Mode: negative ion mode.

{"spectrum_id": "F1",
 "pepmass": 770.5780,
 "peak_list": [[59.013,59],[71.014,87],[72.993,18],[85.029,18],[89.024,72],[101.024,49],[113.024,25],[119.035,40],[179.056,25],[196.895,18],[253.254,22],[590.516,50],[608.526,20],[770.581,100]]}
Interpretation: Precursor loses C6H10O5 to 608.526, C6H12O6 to 590.516. Likely the lipid HexCer 37:2;O4 (C43H81NO10, [M-H]-). (p = 0.82).

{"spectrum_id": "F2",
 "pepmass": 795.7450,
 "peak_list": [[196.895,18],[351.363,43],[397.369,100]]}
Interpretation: Best ion formula, uncertain: C50H99O6-. (p = 0.80).

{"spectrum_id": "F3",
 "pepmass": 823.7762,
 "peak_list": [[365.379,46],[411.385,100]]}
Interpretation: Best ion formula, uncertain: C52H103O6-. (p = 0.81).

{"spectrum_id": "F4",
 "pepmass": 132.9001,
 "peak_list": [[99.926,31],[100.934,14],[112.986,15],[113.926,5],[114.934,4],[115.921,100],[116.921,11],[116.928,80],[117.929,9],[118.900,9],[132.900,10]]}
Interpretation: Likely inorganic or metal-containing ion. (p = 0.80).

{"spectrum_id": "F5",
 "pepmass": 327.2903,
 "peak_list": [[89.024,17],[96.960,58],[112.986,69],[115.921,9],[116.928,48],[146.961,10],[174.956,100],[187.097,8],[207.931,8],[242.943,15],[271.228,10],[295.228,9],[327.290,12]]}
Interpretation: Best ion formula, uncertain: C20H39O3-. Some main peaks are unassigned, so the spectrum may be mixed.
